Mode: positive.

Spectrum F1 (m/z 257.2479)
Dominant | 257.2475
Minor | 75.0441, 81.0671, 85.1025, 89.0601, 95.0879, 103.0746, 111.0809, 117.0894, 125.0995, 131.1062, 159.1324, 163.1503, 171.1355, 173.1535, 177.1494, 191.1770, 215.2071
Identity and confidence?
Composition C16H33O2+; not identified further. RT 457 s.

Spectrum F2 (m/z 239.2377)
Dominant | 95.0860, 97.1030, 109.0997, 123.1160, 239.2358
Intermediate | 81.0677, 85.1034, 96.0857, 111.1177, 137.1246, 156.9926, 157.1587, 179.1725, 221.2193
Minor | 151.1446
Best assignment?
Ion C16H31O+, likely [M+H-H2O]+ of C16H32O2; structure open. This scan alone may not settle the call. RT 458 s.
Annotated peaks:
- m/z 239.2358 precursor
- m/z 157.1587 C10H21O+
- m/z 123.1160 C9H15+
- m/z 111.1177 C8H15+
- m/z 109.0997 C8H13+
- m/z 95.0860 C7H11+
Chance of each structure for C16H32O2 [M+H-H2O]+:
- Palmitic acid, CCCCCCCCCCCCCCCC(=O)O (0.26)
- 2,3-dimethyltetradecanoic acid, CCCCCCCCCCCC(C)C(C)C(=O)O (0.06)
- 3,5-dimethyl-tetradecanoic acid, CCCCCCCCCC(C)CC(C)CC(=O)O (0.03)
- none of these (0.65)

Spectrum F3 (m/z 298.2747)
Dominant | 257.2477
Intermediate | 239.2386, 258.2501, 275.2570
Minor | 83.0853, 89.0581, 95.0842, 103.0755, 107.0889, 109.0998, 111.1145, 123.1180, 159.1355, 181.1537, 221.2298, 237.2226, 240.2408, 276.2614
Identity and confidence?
Tentative composition C18H36NO2+. This scan alone may not settle the call. RT 460 s.
Annotated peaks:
- m/z 257.2477 C16H33O2+
- m/z 109.0998 C8H13+

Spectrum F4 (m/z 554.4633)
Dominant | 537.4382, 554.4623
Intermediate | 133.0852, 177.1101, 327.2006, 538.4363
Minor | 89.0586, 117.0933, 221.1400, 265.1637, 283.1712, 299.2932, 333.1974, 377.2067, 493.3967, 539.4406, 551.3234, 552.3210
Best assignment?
[M+NH4]+ of C29H60O8; a weak lead is CCCCCCCCCCCCCCCOCCOCCOCCOCCOCCOCCOCCO or something close to it. Likely class: Organooxygen compounds. RT 461 s.
Annotated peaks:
- m/z 554.4623 precursor
- m/z 537.4382 C29H61O8+
- m/z 327.2006 C14H31O8+
- m/z 299.2932 C19H39O2+
- m/z 265.1637 C12H25O6+
Chance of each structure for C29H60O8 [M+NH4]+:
- CCCCCCCCCCCCCCCOCCOCCOCCOCCOCCOCCOCCO (0.63)
- none of these (0.37)

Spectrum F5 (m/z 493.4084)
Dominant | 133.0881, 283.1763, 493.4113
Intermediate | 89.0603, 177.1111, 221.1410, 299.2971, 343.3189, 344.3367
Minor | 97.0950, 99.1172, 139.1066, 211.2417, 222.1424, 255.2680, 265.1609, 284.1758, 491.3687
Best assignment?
Tentative composition C27H57O7+. This scan alone may not settle the call. RT 462 s.
Annotated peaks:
- m/z 493.4113 precursor
- m/z 343.3189 C21H43O3+
- m/z 283.1763 C12H27O7+
- m/z 255.2680 C17H35O+
- m/z 211.2417 C15H31+
- m/z 99.1172 C7H15+
Chance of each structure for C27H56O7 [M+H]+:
- CCCCCCCCCCCCCCCOCCOCCOCCOCCOCCOCCO (0.13)
- none of these (0.87)

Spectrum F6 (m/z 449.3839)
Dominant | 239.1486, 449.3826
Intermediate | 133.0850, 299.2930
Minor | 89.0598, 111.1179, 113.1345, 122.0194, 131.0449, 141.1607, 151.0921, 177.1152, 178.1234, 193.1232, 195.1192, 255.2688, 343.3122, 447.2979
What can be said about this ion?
Ion C25H53O6+, likely [M+H]+ of C25H52O6; structure open. This scan alone may not settle the call. RT 463 s.
Annotated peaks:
- m/z 449.3826 precursor
- m/z 299.2930 C19H39O2+
- m/z 255.2688 C17H35O+
- m/z 239.1486 C10H23O6+
- m/z 193.1232 C12H17O2+
- m/z 111.1179 C8H15+
Chance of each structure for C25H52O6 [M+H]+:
- CCCCCCCCCCCCCCCOCCOCCOCCOCCOCCO (0.31)
- CCCCCCCCOCCOCCOCCOCCOCCOCCCCCCC (0.06)
- CCCCCCCCCCOCCOCCOCCOCCOCCOCCCCC (0.05)
- none of these (0.58)

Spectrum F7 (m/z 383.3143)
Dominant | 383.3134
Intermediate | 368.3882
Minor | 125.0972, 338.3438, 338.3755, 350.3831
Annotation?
Tentative composition C23H43O4+. This scan alone may not settle the call. RT 464 s.

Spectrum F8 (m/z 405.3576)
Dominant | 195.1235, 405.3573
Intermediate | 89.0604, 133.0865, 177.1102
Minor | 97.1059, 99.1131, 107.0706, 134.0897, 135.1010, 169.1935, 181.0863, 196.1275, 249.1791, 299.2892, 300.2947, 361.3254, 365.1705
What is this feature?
Ion C23H49O5+, likely [M+H]+ of C23H48O5; structure open. This scan alone may not settle the call. RT 465 s.
Annotated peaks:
- m/z 405.3573 precursor
- m/z 195.1235 C8H19O5+
- m/z 169.1935 C12H25+
- m/z 135.1010 C6H15O3+
- m/z 107.0706 C4H11O3+
Chance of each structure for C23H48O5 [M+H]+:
- 2-[2-[2-(2-pentadecoxyethoxy)ethoxy]ethoxy]ethanol, CCCCCCCCCCCCCCCOCCOCCOCCOCCO (0.24)
- 1-[2-[2-[2-(2-heptoxyethoxy)ethoxy]ethoxy]ethoxy]octane, CCCCCCCCOCCOCCOCCOCCOCCCCCCC (0.05)
- 1-[2-[2-[2-(2-pentoxyethoxy)ethoxy]ethoxy]ethoxy]decane, CCCCCCCCCCOCCOCCOCCOCCOCCCCC (0.05)
- 2-[2-[2-(4-tridecoxybutoxy)ethoxy]ethoxy]ethanol, CCCCCCCCCCCCCOCCCCOCCOCCOCCO (0.03)
- 2-[2-[2-(2-pentadecan-8-yloxyethoxy)ethoxy]ethoxy]ethanol, CCCCCCCC(CCCCCCC)OCCOCCOCCOCCO (0.03)
- none of these (0.60)

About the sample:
Source: Homo sapiens
MS platform: maXis
Preparation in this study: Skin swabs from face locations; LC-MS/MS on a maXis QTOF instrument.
Material: facial skin swab
Treatment: Colgate facial cleanser
Time: day 1, 0 hours after first use
Title: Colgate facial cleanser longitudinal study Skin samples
